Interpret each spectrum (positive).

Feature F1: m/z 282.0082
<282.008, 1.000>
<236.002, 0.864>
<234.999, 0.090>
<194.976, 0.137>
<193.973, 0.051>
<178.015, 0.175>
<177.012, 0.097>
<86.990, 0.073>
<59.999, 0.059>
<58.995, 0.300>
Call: Probably not a sample metabolite as such: iron adduct ion, FeC13H10N2O2+. Confidence 0.52. It comes off at 227 s.

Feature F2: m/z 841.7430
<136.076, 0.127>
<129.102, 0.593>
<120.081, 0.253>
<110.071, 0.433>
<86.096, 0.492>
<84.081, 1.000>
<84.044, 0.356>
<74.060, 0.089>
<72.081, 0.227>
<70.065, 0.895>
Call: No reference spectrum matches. No formula scored well. Small ions: 136.076 C8H10NO+, 129.102 C6H13N2O+, 120.081 C8H10N+, 110.071 C5H8N3+, 86.096 C5H12N+, 84.081 C5H10N+, 84.044 C4H6NO+, 74.060 C3H8NO+, 72.081 C4H10N+, 70.065 C4H8N+. It comes off at 369 s.

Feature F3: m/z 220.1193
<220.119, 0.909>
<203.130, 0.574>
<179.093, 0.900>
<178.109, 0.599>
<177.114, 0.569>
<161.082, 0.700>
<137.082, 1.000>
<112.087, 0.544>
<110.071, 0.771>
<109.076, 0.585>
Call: Best ion formula, uncertain: C10H14N5O+. Confidence 0.69. It comes off at 285 s.
Peak assignments: 109.076: C6H9N2+; 110.071: C5H8N3+; 112.087: C5H10N3+; 137.082: C6H9N4+ (loss of C4H5NO); 161.082: C8H9N4+ (loss of C2H5NO); 178.109: C8H12N5+ (loss of C2H2O); 179.093: C8H11N4O+ (loss of C2H3N); 220.119: precursor

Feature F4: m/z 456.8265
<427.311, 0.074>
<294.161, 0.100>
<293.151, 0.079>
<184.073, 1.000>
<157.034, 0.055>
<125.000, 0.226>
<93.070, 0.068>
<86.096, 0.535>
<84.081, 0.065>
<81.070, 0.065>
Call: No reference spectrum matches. No formula scored well. Small ions: 93.070 C7H9+, 86.096 C5H12N+, 84.081 C5H10N+, 81.070 C6H9+. It comes off at 351 s.

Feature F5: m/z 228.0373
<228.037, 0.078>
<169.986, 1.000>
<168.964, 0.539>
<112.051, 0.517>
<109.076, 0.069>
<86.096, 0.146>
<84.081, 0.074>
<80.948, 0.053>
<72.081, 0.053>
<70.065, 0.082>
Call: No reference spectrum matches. No formula scored well. Neutral losses: C3H9N to 168.964. It comes off at 21 s.

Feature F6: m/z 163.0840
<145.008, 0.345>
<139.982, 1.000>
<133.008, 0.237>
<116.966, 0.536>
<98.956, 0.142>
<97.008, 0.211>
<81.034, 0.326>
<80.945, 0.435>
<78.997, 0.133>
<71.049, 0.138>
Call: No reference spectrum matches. No formula scored well. Small ions: 81.034 C5H5O+, 71.049 C4H7O+. It comes off at 119 s.

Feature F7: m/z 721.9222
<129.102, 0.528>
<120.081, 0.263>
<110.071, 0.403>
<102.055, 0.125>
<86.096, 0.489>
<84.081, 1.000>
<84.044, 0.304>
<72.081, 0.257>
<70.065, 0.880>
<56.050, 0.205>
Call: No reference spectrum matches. No formula scored well. Small ions: 129.102 C6H13N2O+, 120.081 C8H10N+, 110.071 C5H8N3+, 102.055 C4H8NO2+, 86.096 C5H12N+, 84.081 C5H10N+, 84.044 C4H6NO+, 72.081 C4H10N+, 70.065 C4H8N+, 56.050 C3H6N+. It comes off at 361 s.

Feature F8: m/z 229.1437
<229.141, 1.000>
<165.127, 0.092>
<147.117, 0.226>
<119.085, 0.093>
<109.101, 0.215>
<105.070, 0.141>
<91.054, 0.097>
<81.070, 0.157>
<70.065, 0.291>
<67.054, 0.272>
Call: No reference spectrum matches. No formula scored well. Neutral losses: CH2O2 + H2O to 165.127. Small ions: 165.127 C11H17O+, 109.101 C8H13+, 81.070 C6H9+, 70.065 C4H8N+, 67.054 C5H7+. It comes off at 151 s.

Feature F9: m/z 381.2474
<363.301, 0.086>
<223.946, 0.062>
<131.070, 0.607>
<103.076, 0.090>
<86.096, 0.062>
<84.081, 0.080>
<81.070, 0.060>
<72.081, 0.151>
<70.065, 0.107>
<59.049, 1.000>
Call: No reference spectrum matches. No formula scored well. Small ions: 131.070 C6H11O3+, 103.076 C5H11O2+, 86.096 C5H12N+, 84.081 C5H10N+, 81.070 C6H9+, 72.081 C4H10N+, 70.065 C4H8N+, 59.049 C3H7O+. It comes off at 158 s.

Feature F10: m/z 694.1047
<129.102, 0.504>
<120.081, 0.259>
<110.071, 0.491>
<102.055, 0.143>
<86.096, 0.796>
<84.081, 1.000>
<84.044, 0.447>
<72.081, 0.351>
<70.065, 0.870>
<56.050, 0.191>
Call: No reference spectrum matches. Candidate ion formulas, none certain: C20H28N3O24+ (93% of fragment height). Small ions: 129.102 C6H13N2O+, 120.081 C8H10N+, 110.071 C5H8N3+, 102.055 C4H8NO2+, 86.096 C5H12N+, 84.081 C5H10N+, 84.044 C4H6NO+, 72.081 C4H10N+, 70.065 C4H8N+, 56.050 C3H6N+. It comes off at 370 s.

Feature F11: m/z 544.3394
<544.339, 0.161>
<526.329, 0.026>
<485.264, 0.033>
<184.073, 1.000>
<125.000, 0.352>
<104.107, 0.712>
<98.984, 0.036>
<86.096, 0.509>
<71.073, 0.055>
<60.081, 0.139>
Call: Best ion formula, uncertain: C26H52NNaO7P+. Class: Glycerophospholipids. This ion alone may not settle the call. Confidence 0.89. It comes off at 233 s.
Peak assignments: 60.081: C3H10N+; 86.096: C5H12N+; 104.107: C5H14NO+; 544.339: precursor

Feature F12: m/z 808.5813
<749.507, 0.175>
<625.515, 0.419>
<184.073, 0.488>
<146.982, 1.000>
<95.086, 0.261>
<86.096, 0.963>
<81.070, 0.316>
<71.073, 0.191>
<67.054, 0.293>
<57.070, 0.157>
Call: Ion C44H84NNaO8P+, likely [M+Na]+ of C44H84NO8P; structure open. Class: Glycerophospholipids. Confidence 0.75. It comes off at 195 s.
Peak assignments: 57.070: C4H9+; 67.054: C5H7+; 81.070: C6H9+; 86.096: C5H12N+; 95.086: C7H11+; 146.982: C2H5NaO4P+; 749.507: C41H75NaO8P+ (loss of C3H9N)

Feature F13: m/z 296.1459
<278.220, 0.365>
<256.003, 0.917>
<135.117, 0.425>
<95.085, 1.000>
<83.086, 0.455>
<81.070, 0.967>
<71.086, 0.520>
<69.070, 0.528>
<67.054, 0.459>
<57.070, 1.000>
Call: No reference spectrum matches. No formula scored well. Small ions: 135.117 C10H15+, 95.085 C7H11+, 83.086 C6H11+, 81.070 C6H9+, 71.086 C5H11+, 69.070 C5H9+, 67.054 C5H7+, 57.070 C4H9+. It comes off at 178 s.

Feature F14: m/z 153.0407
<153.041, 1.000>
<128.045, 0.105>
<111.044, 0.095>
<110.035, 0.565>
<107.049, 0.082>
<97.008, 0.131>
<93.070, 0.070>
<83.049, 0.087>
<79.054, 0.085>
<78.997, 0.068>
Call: Ion C5H5N4O2+, likely [M+H]+ of C5H4N4O2; structure open. It comes off at 90 s.

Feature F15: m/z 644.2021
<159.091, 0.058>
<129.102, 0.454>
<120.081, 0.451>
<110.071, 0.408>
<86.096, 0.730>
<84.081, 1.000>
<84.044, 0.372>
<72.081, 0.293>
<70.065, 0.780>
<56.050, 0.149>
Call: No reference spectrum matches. Candidate ion formulas, none certain: C37H30N3O8+ (95% of fragment height). Small ions: 159.091 C10H11N2+, 129.102 C6H13N2O+, 120.081 C8H10N+, 110.071 C5H8N3+, 86.096 C5H12N+, 84.081 C5H10N+, 84.044 C4H6NO+, 72.081 C4H10N+, 70.065 C4H8N+, 56.050 C3H6N+. It comes off at 364 s.

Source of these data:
Organism or sample type: Mus musculus
MS platform: Q Exactive
Material: large intestine tissue
Treatment: Trypanosoma cruzi infection
Health: Chagas disease
Time: 89 days post infection
Setting: 2.5 cm from anus
Method: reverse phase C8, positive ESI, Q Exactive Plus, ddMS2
Title: Mice GIMap Large-Intestine Positive
